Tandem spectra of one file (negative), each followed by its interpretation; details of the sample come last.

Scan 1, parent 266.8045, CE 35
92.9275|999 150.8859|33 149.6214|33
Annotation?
Likely inorganic or metal-containing ion. Estimated probability 0.80. Observed at 74 s.

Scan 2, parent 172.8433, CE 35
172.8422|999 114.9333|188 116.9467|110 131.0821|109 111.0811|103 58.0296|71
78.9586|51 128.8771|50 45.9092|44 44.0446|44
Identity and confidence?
Likely inorganic or metal-containing ion. A better scan would help confirm this. Estimated probability 0.78. Observed at 75 s.

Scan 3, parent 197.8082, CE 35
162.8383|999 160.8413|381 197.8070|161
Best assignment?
Likely inorganic or metal-containing ion. A better scan would help confirm this. Estimated probability 0.78. Observed at 75 s.

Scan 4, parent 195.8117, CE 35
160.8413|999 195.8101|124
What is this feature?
Likely inorganic or metal-containing ion. Estimated probability 0.80. Observed at 76 s.

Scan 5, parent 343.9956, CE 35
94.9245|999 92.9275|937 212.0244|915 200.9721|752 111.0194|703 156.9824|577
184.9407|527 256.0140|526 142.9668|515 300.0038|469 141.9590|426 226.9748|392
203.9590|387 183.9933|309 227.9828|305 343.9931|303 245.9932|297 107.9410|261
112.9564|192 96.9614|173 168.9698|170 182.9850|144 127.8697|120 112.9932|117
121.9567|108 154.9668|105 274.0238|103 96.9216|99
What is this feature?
Likely inorganic or metal-containing ion. Estimated probability 0.80. Observed at 76 s.

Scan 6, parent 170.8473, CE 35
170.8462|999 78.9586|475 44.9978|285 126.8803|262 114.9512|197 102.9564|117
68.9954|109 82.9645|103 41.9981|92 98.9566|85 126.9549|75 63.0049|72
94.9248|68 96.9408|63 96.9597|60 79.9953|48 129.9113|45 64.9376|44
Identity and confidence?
Likely inorganic or metal-containing ion. Estimated probability 0.80. Observed at 77 s.

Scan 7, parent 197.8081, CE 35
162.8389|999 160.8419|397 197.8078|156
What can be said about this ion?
Likely inorganic or metal-containing ion. Estimated probability 0.80. Observed at 78 s.

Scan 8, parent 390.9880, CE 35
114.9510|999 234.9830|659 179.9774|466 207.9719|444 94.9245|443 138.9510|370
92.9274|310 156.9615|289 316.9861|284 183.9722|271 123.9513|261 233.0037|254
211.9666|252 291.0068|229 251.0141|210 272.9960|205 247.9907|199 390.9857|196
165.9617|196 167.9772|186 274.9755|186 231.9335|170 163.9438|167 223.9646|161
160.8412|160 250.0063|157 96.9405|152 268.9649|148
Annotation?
Likely inorganic or metal-containing ion. Estimated probability 0.80. Observed at 78 s.

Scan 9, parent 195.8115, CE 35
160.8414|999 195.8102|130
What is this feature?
Likely inorganic or metal-containing ion. Estimated probability 0.80. Observed at 79 s.

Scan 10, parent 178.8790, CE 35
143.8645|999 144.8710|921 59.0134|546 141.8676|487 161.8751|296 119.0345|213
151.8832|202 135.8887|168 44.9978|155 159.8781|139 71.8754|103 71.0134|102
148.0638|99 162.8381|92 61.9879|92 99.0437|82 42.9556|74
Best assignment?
Likely inorganic or metal-containing ion. Estimated probability 0.80. Observed at 80 s.

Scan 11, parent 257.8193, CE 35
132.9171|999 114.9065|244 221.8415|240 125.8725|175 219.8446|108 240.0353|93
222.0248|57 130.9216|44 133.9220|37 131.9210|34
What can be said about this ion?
Likely inorganic or metal-containing ion. Estimated probability 0.80. Observed at 81 s.

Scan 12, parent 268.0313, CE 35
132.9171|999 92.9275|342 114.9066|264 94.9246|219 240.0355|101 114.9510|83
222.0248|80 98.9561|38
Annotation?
Likely inorganic or metal-containing ion. Estimated probability 0.80. Observed at 82 s.

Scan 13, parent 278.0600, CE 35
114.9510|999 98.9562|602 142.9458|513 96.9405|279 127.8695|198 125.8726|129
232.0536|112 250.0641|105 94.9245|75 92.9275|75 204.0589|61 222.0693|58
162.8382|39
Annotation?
Likely inorganic or metal-containing ion. Estimated probability 0.80. Observed at 82 s.

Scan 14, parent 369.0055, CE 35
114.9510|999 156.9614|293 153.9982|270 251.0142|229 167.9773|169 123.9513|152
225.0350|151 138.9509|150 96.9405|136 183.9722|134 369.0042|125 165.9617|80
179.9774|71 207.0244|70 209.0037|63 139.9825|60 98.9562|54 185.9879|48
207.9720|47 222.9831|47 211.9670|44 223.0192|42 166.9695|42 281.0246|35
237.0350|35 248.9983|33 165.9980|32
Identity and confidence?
Likely inorganic or metal-containing ion. Estimated probability 0.80. Observed at 82 s.

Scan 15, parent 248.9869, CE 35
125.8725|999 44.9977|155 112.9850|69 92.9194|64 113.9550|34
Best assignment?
Likely inorganic or metal-containing ion. Estimated probability 0.80. Observed at 83 s.

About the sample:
Species: Homo sapiens
MS platform: Thermo Orbitrap Fusion Lumos Tribrid
Clinical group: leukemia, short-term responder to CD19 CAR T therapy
Material: bone marrow serum
Treatment: CD19 CAR T cell therapy
Time: day 28 after CAR T infusion
Method: reversed-phase negative
Sample: sample source: Bone marrow serum
Dataset: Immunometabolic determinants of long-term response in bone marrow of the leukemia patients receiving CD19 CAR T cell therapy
